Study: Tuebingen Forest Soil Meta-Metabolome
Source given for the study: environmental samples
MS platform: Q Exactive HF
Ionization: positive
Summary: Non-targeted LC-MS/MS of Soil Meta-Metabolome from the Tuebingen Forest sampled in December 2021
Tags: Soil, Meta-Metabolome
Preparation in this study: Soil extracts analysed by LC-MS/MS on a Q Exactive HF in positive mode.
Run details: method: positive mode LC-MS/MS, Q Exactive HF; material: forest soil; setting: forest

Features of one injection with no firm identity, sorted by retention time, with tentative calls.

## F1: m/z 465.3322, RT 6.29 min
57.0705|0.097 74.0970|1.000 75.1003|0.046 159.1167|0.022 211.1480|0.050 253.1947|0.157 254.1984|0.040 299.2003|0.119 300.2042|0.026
Best ion formula, uncertain: C29H46NaO3+. Another ion of the same compound would help confirm this. Much of the strong signal is not assigned to this ion.

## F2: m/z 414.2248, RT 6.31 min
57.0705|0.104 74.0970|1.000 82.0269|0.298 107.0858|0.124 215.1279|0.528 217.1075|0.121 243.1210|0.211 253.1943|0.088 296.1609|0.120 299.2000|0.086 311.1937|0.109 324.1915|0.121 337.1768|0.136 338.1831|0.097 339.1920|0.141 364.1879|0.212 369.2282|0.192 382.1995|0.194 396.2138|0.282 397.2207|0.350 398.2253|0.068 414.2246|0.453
Best ion formula, uncertain: C22H33NNaO5+. Another ion of the same compound would help confirm this. Estimated probability 0.53.
Annotated peaks: 414.2246 C22H33NNaO5+ precursor; 396.2138 C22H31NNaO4+; 382.1995 C21H29NNaO4+; 369.2282 C21H32NNaO3+•; 337.1768 C20H26NaO3+; 299.2000 C20H27O2+; 253.1943 C19H25+; 243.1210 C10H20NaO5+; 217.1075 C10H17O5+; 215.1279 C11H19O4+; 107.0858 C8H11+; 82.0269 C2H5NNaO+; 74.0970 C4H12N+; 57.0705 C4H9+

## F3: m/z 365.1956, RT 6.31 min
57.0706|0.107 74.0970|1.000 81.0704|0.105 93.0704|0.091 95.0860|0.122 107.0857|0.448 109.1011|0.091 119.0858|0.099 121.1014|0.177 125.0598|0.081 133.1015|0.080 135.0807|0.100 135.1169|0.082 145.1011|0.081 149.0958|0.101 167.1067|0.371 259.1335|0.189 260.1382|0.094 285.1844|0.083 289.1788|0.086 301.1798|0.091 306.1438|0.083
Likely formula C20H28O6 ([M+H]+, ion C20H29O6+). Estimated probability 0.73.
Annotated peaks: 301.1798 C19H25O3+; 285.1844 C19H25O2+; 259.1335 C16H19O3+; 167.1067 C10H15O2+; 149.0958 C10H13O+; 135.0807 C9H11O+; 125.0598 C7H9O2+; 119.0858 C9H11+; 109.1011 C8H13+; 107.0857 C8H11+; 95.0860 C7H11+; 93.0704 C7H9+; 81.0704 C6H9+; 57.0706 C4H9+

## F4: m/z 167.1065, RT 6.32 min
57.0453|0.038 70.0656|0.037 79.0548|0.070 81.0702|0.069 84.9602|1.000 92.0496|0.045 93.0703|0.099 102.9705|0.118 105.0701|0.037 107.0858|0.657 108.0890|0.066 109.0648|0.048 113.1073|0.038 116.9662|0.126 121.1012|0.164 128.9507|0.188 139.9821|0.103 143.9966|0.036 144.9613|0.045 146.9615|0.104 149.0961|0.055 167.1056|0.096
Likely formula C10H14O2 ([M+H]+, ion C10H15O2+). Much of the strong signal is not assigned to this ion.

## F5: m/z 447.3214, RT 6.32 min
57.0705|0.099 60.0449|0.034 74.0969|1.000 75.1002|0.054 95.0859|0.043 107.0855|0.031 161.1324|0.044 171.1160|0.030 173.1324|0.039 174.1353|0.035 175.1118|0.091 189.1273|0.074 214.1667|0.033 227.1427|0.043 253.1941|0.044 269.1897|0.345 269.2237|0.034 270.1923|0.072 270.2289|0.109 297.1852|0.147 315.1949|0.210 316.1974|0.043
Formula candidates: C26H43N2O4+ 0.68. The first would be C26H42N2O4 as [M+H]+. If C26H43N2O4+: fragment formulas: 315.1949 C20H27O3+, 269.1897 C19H25O+, 227.1427 C16H19O+, 189.1273 C13H17O+, 175.1118 C12H15O+, 161.1324 C12H17+, 95.0859 C7H11+, 74.0969 C4H12N+, 57.0705 C4H9+. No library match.

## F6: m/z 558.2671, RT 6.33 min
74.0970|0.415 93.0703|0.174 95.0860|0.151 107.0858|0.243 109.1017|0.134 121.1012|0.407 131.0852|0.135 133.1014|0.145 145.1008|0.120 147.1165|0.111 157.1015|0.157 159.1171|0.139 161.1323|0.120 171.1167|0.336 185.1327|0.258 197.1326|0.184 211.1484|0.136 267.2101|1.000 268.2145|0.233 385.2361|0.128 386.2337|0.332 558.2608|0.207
Fragments with one fitting formula: 161.1323 C12H17+, 157.1015 C12H13+, 109.1017 C8H13+, 107.0858 C8H11+, 95.0860 C7H11+, 93.0703 C7H9+. No formula scored well. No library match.

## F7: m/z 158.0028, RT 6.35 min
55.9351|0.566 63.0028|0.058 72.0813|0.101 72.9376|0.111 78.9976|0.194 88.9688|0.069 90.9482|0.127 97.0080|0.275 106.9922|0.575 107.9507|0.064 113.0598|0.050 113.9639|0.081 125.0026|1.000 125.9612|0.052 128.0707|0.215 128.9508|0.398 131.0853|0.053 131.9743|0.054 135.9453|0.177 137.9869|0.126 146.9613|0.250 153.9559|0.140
No formula scored well. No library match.

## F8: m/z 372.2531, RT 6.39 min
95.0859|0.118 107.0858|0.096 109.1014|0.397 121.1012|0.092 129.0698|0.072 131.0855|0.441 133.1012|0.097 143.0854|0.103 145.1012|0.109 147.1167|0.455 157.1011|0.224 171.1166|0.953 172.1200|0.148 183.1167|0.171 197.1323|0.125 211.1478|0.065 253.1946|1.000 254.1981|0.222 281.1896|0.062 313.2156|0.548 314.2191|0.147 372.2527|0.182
Best ion formula, uncertain: C23H34NO3+. Estimated probability 0.85.
Annotated peaks: 372.2527 C23H34NO3+ precursor; 313.2156 C21H29O2+; 281.1896 C20H25O+; 253.1946 C19H25+; 211.1478 C16H19+; 197.1323 C15H17+; 183.1167 C14H15+; 157.1011 C12H13+; 143.0854 C11H11+; 129.0698 C10H9+; 109.1014 C8H13+; 107.0858 C8H11+; 95.0859 C7H11+

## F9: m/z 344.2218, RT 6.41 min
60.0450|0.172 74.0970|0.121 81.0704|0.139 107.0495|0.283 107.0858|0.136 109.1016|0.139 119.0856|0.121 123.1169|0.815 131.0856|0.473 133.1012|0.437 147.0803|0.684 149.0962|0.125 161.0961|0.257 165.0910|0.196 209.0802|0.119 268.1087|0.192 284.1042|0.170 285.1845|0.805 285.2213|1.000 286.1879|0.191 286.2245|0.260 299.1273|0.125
Best ion formula, uncertain: C21H30NO3+. Estimated probability 0.82.
Annotated peaks: 285.2213 C20H29O+; 285.1845 C19H25O2+; 165.0910 C10H13O2+; 161.0961 C11H13O+; 149.0962 C10H13O+; 147.0803 C10H11O+; 123.1169 C9H15+; 119.0856 C9H11+; 109.1016 C8H13+; 107.0858 C8H11+; 107.0495 C7H7O+; 81.0704 C6H9+; 74.0970 C4H12N+; 60.0450 C2H6NO+

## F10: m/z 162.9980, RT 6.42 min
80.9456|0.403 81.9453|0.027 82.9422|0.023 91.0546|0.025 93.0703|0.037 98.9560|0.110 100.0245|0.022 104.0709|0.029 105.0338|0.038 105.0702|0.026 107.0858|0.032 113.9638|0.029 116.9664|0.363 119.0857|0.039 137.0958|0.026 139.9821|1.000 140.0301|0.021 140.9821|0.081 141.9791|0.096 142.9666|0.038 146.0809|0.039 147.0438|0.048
Likely inorganic or metal-containing ion. Estimated probability 0.80.

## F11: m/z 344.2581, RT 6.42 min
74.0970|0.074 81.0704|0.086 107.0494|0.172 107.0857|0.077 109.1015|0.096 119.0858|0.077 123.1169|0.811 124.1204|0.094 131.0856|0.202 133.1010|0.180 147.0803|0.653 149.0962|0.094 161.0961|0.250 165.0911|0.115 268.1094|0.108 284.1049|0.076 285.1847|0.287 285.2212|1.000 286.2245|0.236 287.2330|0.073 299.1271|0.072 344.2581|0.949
Best ion formula, uncertain: C22H34NO2+. Estimated probability 0.82.
Annotated peaks: 344.2581 C22H34NO2+ precursor; 285.2212 C20H29O+; 285.1847 C19H25O2+; 165.0911 C10H13O2+; 161.0961 C11H13O+; 149.0962 C10H13O+; 147.0803 C10H11O+; 123.1169 C9H15+; 119.0858 C9H11+; 109.1015 C8H13+; 107.0857 C8H11+; 107.0494 C7H7O+; 81.0704 C6H9+; 74.0970 C4H12N+

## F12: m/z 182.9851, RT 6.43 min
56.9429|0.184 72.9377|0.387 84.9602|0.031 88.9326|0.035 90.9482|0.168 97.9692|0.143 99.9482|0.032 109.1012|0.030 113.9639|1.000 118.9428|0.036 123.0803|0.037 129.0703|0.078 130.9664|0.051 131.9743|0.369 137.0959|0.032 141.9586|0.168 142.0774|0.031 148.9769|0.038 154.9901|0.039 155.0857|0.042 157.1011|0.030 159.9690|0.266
Likely inorganic or metal-containing ion. Estimated probability 0.80.

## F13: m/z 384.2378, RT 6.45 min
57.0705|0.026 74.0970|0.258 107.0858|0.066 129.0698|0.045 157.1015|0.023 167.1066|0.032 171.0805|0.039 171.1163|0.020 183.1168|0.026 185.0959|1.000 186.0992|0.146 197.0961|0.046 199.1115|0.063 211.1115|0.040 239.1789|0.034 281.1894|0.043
The ion is C20H34NO6+. A better scan would help confirm this. Estimated probability 0.97.
Annotated peaks: 211.1115 C15H15O+; 199.1115 C14H15O+; 197.0961 C14H13O+; 185.0959 C13H13O+; 129.0698 C10H9+; 107.0858 C8H11+

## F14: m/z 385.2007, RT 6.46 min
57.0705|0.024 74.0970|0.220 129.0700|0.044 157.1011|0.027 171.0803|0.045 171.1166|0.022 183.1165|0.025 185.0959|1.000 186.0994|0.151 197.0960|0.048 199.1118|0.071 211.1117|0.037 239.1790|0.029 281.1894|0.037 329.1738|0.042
Likely formula C23H28O5 ([M+H]+, ion C23H29O5+). Estimated probability 0.77.
Annotated peaks: 199.1118 C14H15O+; 197.0960 C14H13O+; 185.0959 C13H13O+; 171.0803 C12H11O+; 129.0700 C10H9+

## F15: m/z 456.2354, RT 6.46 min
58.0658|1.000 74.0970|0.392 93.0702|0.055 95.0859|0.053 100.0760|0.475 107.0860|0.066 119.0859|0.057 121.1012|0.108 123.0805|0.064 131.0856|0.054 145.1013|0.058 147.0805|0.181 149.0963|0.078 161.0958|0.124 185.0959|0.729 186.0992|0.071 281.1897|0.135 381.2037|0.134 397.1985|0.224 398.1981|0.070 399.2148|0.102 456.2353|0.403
Best ion formula, uncertain: C24H35NNaO6+. Another ion of the same compound would help confirm this. Estimated probability 0.77.
Annotated peaks: 456.2353 C24H35NNaO6+ precursor; 399.2148 C22H32NaO5+; 397.1985 C22H30NaO5+; 381.2037 C22H30NaO4+; 281.1897 C20H25O+; 185.0959 C13H13O+; 161.0958 C11H13O+; 149.0963 C10H13O+; 147.0805 C10H11O+; 123.0805 C8H11O+; 119.0859 C9H11+; 107.0860 C8H11+; 100.0760 C5H10NO+; 95.0859 C7H11+; 93.0702 C7H9+; 74.0970 C4H12N+; 58.0658 C3H8N+

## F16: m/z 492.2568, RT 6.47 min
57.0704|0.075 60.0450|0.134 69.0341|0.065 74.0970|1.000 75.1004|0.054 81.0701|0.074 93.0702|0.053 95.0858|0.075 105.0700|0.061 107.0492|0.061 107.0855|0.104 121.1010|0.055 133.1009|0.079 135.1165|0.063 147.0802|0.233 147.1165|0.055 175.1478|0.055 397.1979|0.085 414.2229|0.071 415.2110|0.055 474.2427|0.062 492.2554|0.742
Fragments with one fitting formula: 147.0802 C10H11O+, 107.0855 C8H11+, 107.0492 C7H7O+, 105.0700 C8H9+, 95.0858 C7H11+, 93.0702 C7H9+, 81.0701 C6H9+. No formula scored well. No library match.

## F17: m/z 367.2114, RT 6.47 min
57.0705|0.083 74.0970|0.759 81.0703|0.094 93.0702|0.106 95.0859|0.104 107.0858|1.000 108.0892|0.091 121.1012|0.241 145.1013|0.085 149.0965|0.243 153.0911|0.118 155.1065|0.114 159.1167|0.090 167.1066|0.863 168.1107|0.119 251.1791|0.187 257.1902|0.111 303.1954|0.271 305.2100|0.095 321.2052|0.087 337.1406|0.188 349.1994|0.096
Likely formula C20H30O6 ([M+H]+, ion C20H31O6+). Estimated probability 0.89.
Annotated peaks: 321.2052 C19H29O4+; 303.1954 C19H27O3+; 257.1902 C18H25O+; 251.1791 C19H23+; 167.1066 C10H15O2+; 155.1065 C9H15O2+; 153.0911 C9H13O2+; 149.0965 C10H13O+; 107.0858 C8H11+; 95.0859 C7H11+; 93.0702 C7H9+; 81.0703 C6H9+; 57.0705 C4H9+

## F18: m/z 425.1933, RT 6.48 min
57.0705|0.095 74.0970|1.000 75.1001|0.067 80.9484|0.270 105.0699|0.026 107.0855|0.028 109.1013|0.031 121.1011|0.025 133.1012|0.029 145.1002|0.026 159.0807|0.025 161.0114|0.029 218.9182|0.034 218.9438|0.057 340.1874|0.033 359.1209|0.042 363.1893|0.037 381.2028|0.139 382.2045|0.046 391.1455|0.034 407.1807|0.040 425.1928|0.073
Best ion formula, uncertain: C23H30NaO6+. Another ion of the same compound would help confirm this. Much of the strong signal is not assigned to this ion.

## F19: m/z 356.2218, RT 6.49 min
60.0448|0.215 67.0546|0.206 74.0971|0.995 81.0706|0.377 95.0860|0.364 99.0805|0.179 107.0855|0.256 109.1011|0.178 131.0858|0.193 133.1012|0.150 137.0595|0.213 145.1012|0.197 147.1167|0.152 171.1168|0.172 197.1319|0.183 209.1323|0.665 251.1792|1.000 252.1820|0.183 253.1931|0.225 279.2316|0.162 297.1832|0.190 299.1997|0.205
Best ion formula, uncertain: C22H30NO3+. Estimated probability 0.58.
Annotated peaks: 299.1997 C20H27O2+; 251.1792 C19H23+; 209.1323 C16H17+; 197.1319 C15H17+; 137.0595 C8H9O2+; 109.1011 C8H13+; 107.0855 C8H11+; 99.0805 C6H11O+; 95.0860 C7H11+; 81.0706 C6H9+; 74.0971 C4H12N+; 67.0546 C5H7+; 60.0448 C2H6NO+

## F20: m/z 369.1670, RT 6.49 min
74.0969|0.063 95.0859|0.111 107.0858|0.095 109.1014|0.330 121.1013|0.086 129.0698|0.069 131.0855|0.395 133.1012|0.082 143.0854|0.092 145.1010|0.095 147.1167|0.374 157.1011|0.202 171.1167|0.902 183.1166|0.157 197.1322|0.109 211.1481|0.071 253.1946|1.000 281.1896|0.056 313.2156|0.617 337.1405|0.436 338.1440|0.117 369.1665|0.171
Likely formula C20H26O5 ([M+Na]+, ion C20H26NaO5+). Another ion of the same compound would help confirm this. Estimated probability 0.83.
Annotated peaks: 369.1665 C20H26NaO5+ precursor; 337.1405 C19H22NaO4+; 211.1481 C16H19+; 197.1322 C15H17+; 183.1166 C14H15+; 157.1011 C12H13+; 143.0854 C11H11+; 129.0698 C10H9+; 109.1014 C8H13+; 107.0858 C8H11+; 95.0859 C7H11+

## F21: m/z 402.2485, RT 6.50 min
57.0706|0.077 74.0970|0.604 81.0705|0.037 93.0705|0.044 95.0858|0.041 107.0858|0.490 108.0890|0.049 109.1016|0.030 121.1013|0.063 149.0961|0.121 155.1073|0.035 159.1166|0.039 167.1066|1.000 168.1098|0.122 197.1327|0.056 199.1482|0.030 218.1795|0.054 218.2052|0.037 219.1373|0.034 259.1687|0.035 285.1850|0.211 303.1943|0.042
Best ion formula, uncertain: C20H36NO7+. Estimated probability 0.82.
Annotated peaks: 285.1850 C19H25O2+; 197.1327 C15H17+; 167.1066 C10H15O2+; 149.0961 C10H13O+; 107.0858 C8H11+; 95.0858 C7H11+; 93.0705 C7H9+; 57.0706 C4H9+

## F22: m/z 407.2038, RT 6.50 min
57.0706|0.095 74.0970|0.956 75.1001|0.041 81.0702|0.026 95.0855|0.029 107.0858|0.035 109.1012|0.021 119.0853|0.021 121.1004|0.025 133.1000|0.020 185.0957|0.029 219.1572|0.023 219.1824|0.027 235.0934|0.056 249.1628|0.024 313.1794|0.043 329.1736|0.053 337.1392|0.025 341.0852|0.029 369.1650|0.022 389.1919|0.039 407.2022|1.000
Likely formula C20H32O7 ([M+Na]+, ion C20H32NaO7+).
